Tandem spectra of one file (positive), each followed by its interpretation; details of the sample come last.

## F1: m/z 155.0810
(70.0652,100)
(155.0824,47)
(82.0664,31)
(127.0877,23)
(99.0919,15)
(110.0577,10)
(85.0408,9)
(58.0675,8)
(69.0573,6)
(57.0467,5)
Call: Likely Cyclo-prolylglycine, O=C1NCC(=O)N2CCCC12 or a close isomer (C7H10N2O2, [M+H]+). Likely class: Carboxylic acids and derivatives. Confidence 0.86. Elutes at 0.5 min.
Candidates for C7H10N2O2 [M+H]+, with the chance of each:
  Cyclo-prolylglycine, O=C1NCC(=O)N2CCCC12 (0.86)
  other (0.14)

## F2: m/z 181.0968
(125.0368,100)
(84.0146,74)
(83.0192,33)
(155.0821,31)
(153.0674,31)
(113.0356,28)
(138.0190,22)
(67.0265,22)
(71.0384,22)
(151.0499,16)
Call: Neutral losses: C5H8 to 113.0356. Ion formula C9H13N2O2+; adduct and structure open. A better scan would help confirm this. Some main peaks are unassigned, so the spectrum may be mixed. Elutes at 1.1 min.

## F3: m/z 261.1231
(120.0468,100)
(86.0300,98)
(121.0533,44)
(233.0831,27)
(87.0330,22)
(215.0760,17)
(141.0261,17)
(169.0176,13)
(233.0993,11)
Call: Tentative composition C14H17N2O3+. A better scan would help confirm this. Elutes at 1.1 min.

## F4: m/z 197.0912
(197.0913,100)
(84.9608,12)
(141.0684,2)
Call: Tentative composition C9H13N2O3+. A better scan would help confirm this. Elutes at 0.8 min.

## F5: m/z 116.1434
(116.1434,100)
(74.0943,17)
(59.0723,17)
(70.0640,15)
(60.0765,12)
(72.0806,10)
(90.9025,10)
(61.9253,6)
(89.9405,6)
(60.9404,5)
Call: Ion formula C7H18N+; adduct and structure open. A better scan would help confirm this. Elutes at 0.4 min.

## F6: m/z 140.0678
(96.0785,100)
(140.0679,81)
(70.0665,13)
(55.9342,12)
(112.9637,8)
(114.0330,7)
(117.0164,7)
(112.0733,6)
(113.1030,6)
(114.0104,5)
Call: Neutral losses: CO2 to 96.0785. Likely formula C5H11NO2 ([M+Na]+, ion C5H11NNaO2+). A better scan would help confirm this. Confidence 0.80. Elutes at 0.5 min.

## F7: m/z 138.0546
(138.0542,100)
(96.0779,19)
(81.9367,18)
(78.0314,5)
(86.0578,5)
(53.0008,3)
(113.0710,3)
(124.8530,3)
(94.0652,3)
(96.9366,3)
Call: Neutral losses: CO2 to 94.0652. Assigned ions: 94.0652 C6H8N+, 53.0008 C3HO+. Ion formula C7H8NO2+; adduct and structure open. Elutes at 0.6 min.

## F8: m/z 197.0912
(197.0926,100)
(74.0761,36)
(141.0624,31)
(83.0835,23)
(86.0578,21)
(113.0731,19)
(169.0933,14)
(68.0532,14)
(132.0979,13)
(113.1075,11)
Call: Ion formula C9H13N2O3+; adduct and structure open. A better scan would help confirm this. Some main peaks are unassigned, so the spectrum may be mixed. Elutes at 0.8 min.

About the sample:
Species: Antarctic bacteria
Instrument: Agilent QTOF
Treatment: sodium nitroprusside (SNP)
Medium: CGA
Title: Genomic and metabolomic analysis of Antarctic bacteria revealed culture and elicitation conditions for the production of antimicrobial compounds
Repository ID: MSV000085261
